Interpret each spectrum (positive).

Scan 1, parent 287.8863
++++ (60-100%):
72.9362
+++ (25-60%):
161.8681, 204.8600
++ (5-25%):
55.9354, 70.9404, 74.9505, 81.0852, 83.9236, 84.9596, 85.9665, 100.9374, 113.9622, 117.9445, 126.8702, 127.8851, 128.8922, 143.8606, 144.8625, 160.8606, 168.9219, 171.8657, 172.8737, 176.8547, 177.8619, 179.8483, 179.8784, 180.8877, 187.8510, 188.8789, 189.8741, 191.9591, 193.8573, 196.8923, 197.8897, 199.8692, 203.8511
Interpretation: Reads as inorganic or metal-containing ion. (p = 0.65). It comes off at 1189 s.

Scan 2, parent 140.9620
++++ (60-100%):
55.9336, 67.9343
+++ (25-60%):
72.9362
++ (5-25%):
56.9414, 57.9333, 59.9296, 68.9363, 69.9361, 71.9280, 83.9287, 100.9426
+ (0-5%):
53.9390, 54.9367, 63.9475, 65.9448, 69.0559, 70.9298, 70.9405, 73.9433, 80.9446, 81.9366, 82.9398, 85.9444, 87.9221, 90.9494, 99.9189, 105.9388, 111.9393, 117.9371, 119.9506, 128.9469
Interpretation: Reads as inorganic or metal-containing ion. (p = 0.80). It comes off at 1205 s.

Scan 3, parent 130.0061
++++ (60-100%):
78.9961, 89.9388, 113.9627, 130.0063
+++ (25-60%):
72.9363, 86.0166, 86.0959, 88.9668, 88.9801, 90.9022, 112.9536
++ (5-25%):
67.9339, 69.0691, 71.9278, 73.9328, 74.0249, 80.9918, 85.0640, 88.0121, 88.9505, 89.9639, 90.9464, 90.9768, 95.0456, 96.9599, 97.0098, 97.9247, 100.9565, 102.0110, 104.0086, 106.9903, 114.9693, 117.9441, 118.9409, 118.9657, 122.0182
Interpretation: Reads as inorganic or metal-containing ion. (p = 0.80). It comes off at 1195 s.

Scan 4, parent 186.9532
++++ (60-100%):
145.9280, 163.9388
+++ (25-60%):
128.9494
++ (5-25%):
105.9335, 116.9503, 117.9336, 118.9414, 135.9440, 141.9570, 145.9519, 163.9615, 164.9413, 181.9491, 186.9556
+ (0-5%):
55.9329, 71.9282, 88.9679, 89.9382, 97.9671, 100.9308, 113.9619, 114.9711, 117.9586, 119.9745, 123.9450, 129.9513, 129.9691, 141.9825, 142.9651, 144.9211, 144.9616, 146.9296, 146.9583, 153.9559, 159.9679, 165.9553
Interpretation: Reads as inorganic or metal-containing ion. (p = 0.80). It comes off at 1189 s.

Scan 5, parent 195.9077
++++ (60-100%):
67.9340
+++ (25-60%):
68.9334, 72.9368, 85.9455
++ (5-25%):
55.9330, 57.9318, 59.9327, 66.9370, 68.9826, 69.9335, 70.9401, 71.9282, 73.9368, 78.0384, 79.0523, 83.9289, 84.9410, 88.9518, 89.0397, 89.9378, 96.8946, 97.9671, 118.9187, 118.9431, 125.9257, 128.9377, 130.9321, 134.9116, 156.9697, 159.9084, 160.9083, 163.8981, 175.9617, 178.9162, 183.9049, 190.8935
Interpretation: Reads as inorganic or metal-containing ion. (p = 0.65). It comes off at 1204 s.

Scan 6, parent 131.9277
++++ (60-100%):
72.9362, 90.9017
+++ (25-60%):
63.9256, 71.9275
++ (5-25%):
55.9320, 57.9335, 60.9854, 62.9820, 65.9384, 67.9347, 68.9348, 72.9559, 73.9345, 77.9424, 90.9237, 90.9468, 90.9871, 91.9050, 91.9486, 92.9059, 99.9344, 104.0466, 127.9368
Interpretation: Reads as inorganic or metal-containing ion. (p = 0.65). It comes off at 1198 s.

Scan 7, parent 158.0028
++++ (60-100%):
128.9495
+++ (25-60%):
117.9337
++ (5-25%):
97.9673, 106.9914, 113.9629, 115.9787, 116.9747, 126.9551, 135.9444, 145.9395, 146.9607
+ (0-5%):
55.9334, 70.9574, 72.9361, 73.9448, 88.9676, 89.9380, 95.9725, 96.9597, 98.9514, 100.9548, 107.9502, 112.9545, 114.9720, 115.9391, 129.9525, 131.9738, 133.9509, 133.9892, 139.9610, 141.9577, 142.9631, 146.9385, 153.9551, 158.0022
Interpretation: Reads as inorganic or metal-containing ion. (p = 0.80). It comes off at 1200 s.

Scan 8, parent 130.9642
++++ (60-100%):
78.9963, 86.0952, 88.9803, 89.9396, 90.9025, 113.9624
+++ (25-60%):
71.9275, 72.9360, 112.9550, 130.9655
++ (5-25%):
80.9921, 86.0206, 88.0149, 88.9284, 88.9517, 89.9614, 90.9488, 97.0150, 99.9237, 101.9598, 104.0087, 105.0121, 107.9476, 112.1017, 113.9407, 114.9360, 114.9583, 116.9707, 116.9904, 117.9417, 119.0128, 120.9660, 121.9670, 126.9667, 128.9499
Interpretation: Reads as inorganic or metal-containing ion. (p = 0.65). It comes off at 1191 s.

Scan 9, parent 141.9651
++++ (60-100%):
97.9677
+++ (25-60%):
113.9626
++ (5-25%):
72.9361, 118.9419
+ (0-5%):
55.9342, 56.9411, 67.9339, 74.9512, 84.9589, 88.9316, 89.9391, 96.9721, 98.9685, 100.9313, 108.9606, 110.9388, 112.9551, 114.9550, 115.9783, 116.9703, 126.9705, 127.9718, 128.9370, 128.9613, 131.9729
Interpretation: Reads as inorganic or metal-containing ion. (p = 0.80). It comes off at 1199 s.

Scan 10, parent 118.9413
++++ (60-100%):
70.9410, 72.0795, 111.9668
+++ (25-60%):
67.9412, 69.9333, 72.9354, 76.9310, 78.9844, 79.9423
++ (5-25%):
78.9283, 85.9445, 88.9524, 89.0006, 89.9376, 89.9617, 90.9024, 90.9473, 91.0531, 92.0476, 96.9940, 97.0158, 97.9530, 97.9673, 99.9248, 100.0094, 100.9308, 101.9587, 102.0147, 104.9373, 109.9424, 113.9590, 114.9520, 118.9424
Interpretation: Reads as inorganic or metal-containing ion. (p = 0.65). It comes off at 1201 s.

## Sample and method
Instrument: impact
Study design: Penicillium camemberti was grown on cheese curd agar with either E. coli or Pseudomonas psychrophila to study how bacterial partners change fungal metabolites.
Method: RP UPLC C18, Bruker impact II qTOF
Run type: blank
Title: qTOF data for P. camemberti grown with E. coli or P. psychrophila
